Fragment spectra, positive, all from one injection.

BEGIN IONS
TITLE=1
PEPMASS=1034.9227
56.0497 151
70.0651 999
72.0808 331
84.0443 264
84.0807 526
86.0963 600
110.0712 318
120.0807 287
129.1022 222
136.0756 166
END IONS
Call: Low-mass fragments fit 136.0756 C8H10NO+, 129.1022 C6H13N2O+, 120.0807 C8H10N+, 110.0712 C5H8N3+, 86.0963 C5H12N+, 84.0807 C5H10N+, 84.0443 C4H6NO+, 72.0808 C4H10N+, 70.0651 C4H8N+, 56.0497 C3H6N+. Often a marker: 136.0756 (tyrosine immonium), 120.0807 (phenylalanine immonium), 110.0712 (histidine immonium); isomers are possible. tR 5.1 min.

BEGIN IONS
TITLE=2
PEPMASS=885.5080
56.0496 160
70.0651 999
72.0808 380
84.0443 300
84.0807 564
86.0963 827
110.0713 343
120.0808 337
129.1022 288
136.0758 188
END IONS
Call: Low-mass fragments fit 136.0758 C8H10NO+, 129.1022 C6H13N2O+, 120.0808 C8H10N+, 110.0713 C5H8N3+, 86.0963 C5H12N+, 84.0807 C5H10N+, 84.0443 C4H6NO+, 72.0808 C4H10N+, 70.0651 C4H8N+, 56.0496 C3H6N+. Often a marker: 136.0758 (tyrosine immonium), 120.0808 (phenylalanine immonium), 110.0713 (histidine immonium); isomers are possible. tR 5.1 min.

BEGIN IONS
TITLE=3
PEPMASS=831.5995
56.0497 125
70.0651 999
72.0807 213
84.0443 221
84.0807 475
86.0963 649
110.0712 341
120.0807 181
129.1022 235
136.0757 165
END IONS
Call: Low-mass fragments fit 136.0757 C8H10NO+, 129.1022 C6H13N2O+, 120.0807 C8H10N+, 110.0712 C5H8N3+, 86.0963 C5H12N+, 84.0807 C5H10N+, 84.0443 C4H6NO+, 72.0807 C4H10N+, 70.0651 C4H8N+, 56.0497 C3H6N+. Often a marker: 136.0757 (tyrosine immonium), 120.0807 (phenylalanine immonium), 110.0712 (histidine immonium); isomers are possible. tR 5.1 min.

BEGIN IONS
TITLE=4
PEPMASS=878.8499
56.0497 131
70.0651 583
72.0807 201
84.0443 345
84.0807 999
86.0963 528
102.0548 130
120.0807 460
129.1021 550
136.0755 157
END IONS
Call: Low-mass fragments fit 136.0755 C8H10NO+, 129.1021 C6H13N2O+, 120.0807 C8H10N+, 102.0548 C4H8NO2+, 86.0963 C5H12N+, 84.0807 C5H10N+, 84.0443 C4H6NO+, 72.0807 C4H10N+, 70.0651 C4H8N+, 56.0497 C3H6N+. Often a marker: 136.0755 (tyrosine immonium), 120.0807 (phenylalanine immonium), 86.0963 (leucine or isoleucine immonium); isomers are possible. tR 5.1 min.

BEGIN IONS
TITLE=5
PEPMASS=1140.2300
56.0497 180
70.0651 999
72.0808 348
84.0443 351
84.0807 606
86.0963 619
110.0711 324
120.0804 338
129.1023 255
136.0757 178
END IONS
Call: Low-mass fragments fit 136.0757 C8H10NO+, 129.1023 C6H13N2O+, 120.0804 C8H10N+, 110.0711 C5H8N3+, 86.0963 C5H12N+, 84.0807 C5H10N+, 84.0443 C4H6NO+, 72.0808 C4H10N+, 70.0651 C4H8N+, 56.0497 C3H6N+. Often a marker: 136.0757 (tyrosine immonium), 120.0804 (phenylalanine immonium), 110.0711 (histidine immonium); isomers are possible. tR 5.1 min.

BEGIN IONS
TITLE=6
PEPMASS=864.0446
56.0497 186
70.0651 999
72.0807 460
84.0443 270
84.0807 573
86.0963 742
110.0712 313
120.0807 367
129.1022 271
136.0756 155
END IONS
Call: Low-mass fragments fit 136.0756 C8H10NO+, 129.1022 C6H13N2O+, 120.0807 C8H10N+, 110.0712 C5H8N3+, 86.0963 C5H12N+, 84.0807 C5H10N+, 84.0443 C4H6NO+, 72.0807 C4H10N+, 70.0651 C4H8N+, 56.0497 C3H6N+. Often a marker: 136.0756 (tyrosine immonium), 120.0807 (phenylalanine immonium), 110.0712 (histidine immonium); isomers are possible. tR 5.1 min.

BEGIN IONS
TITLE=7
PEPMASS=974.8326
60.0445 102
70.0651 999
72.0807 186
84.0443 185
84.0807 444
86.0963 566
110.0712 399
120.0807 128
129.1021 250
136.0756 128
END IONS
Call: Low-mass fragments fit 136.0756 C8H10NO+, 129.1021 C6H13N2O+, 120.0807 C8H10N+, 110.0712 C5H8N3+, 86.0963 C5H12N+, 84.0807 C5H10N+, 84.0443 C4H6NO+, 72.0807 C4H10N+, 70.0651 C4H8N+, 60.0445 C2H6NO+. Often a marker: 110.0712 (histidine immonium), 86.0963 (leucine or isoleucine immonium), 84.0807 (lysine or pipecolate immonium); isomers are possible. tR 5.1 min.

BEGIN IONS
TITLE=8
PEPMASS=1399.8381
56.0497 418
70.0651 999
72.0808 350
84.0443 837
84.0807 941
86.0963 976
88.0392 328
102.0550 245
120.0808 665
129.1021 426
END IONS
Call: Low-mass fragments fit 129.1021 C6H13N2O+, 120.0808 C8H10N+, 102.0550 C4H8NO2+, 88.0392 C3H6NO2+, 86.0963 C5H12N+, 84.0807 C5H10N+, 84.0443 C4H6NO+, 72.0808 C4H10N+, 70.0651 C4H8N+, 56.0497 C3H6N+. Often a marker: 120.0808 (phenylalanine immonium), 86.0963 (leucine or isoleucine immonium), 84.0807 (lysine or pipecolate immonium); isomers are possible. tR 5.1 min.

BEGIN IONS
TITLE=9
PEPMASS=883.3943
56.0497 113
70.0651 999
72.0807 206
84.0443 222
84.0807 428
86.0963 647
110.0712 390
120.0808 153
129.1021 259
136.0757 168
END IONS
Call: Low-mass fragments fit 136.0757 C8H10NO+, 129.1021 C6H13N2O+, 120.0808 C8H10N+, 110.0712 C5H8N3+, 86.0963 C5H12N+, 84.0807 C5H10N+, 84.0443 C4H6NO+, 72.0807 C4H10N+, 70.0651 C4H8N+, 56.0497 C3H6N+. Often a marker: 136.0757 (tyrosine immonium), 120.0808 (phenylalanine immonium), 110.0712 (histidine immonium); isomers are possible. tR 5.1 min.

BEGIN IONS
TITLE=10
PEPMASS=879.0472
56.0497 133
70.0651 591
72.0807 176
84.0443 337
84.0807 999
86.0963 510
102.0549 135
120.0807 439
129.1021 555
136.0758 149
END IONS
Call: Low-mass fragments fit 136.0758 C8H10NO+, 129.1021 C6H13N2O+, 120.0807 C8H10N+, 102.0549 C4H8NO2+, 86.0963 C5H12N+, 84.0807 C5H10N+, 84.0443 C4H6NO+, 72.0807 C4H10N+, 70.0651 C4H8N+, 56.0497 C3H6N+. Often a marker: 120.0807 (phenylalanine immonium), 86.0963 (leucine or isoleucine immonium), 84.0807 (lysine or pipecolate immonium); isomers are possible. tR 5.1 min.

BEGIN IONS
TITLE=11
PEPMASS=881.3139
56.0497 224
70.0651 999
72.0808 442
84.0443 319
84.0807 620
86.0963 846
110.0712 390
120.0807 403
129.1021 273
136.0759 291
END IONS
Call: Low-mass fragments fit 136.0759 C8H10NO+, 129.1021 C6H13N2O+, 120.0807 C8H10N+, 110.0712 C5H8N3+, 86.0963 C5H12N+, 84.0807 C5H10N+, 84.0443 C4H6NO+, 72.0808 C4H10N+, 70.0651 C4H8N+, 56.0497 C3H6N+. Often a marker: 136.0759 (tyrosine immonium), 120.0807 (phenylalanine immonium), 110.0712 (histidine immonium); isomers are possible. tR 5.1 min.

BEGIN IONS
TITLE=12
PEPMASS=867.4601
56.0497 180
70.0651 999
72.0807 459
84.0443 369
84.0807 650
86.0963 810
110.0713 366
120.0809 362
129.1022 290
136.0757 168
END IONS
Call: Low-mass fragments fit 136.0757 C8H10NO+, 129.1022 C6H13N2O+, 120.0809 C8H10N+, 110.0713 C5H8N3+, 86.0963 C5H12N+, 84.0807 C5H10N+, 84.0443 C4H6NO+, 72.0807 C4H10N+, 70.0651 C4H8N+, 56.0497 C3H6N+. Often a marker: 136.0757 (tyrosine immonium), 120.0809 (phenylalanine immonium), 110.0713 (histidine immonium); isomers are possible. tR 5.1 min.

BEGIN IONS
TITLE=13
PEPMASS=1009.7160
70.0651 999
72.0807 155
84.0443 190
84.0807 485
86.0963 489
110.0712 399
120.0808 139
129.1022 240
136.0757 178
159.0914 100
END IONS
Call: Low-mass fragments fit 159.0914 C10H11N2+, 136.0757 C8H10NO+, 129.1022 C6H13N2O+, 120.0808 C8H10N+, 110.0712 C5H8N3+, 86.0963 C5H12N+, 84.0807 C5H10N+, 84.0443 C4H6NO+, 72.0807 C4H10N+, 70.0651 C4H8N+. Often a marker: 136.0757 (tyrosine immonium), 110.0712 (histidine immonium), 86.0963 (leucine or isoleucine immonium); isomers are possible. tR 5.1 min.

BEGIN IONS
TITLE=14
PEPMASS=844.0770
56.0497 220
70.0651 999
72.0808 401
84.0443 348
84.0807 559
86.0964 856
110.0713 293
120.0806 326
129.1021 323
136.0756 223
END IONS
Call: Low-mass fragments fit 136.0756 C8H10NO+, 129.1021 C6H13N2O+, 120.0806 C8H10N+, 110.0713 C5H8N3+, 86.0964 C5H12N+, 84.0807 C5H10N+, 84.0443 C4H6NO+, 72.0808 C4H10N+, 70.0651 C4H8N+, 56.0497 C3H6N+. Often a marker: 136.0756 (tyrosine immonium), 120.0806 (phenylalanine immonium), 110.0713 (histidine immonium); isomers are possible. tR 5.1 min.

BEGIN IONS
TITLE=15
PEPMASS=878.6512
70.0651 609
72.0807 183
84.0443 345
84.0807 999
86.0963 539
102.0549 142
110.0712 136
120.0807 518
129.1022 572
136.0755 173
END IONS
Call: Low-mass fragments fit 136.0755 C8H10NO+, 129.1022 C6H13N2O+, 120.0807 C8H10N+, 110.0712 C5H8N3+, 102.0549 C4H8NO2+, 86.0963 C5H12N+, 84.0807 C5H10N+, 84.0443 C4H6NO+, 72.0807 C4H10N+, 70.0651 C4H8N+. Often a marker: 136.0755 (tyrosine immonium), 120.0807 (phenylalanine immonium), 86.0963 (leucine or isoleucine immonium); isomers are possible. tR 5.1 min.

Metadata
Species: Mus musculus
Instrument: Q Exactive
Run details: material: cecum; extract: 70% methanol; genotype: Baat knockout
Dataset: BAAT knockout mouse metabolome
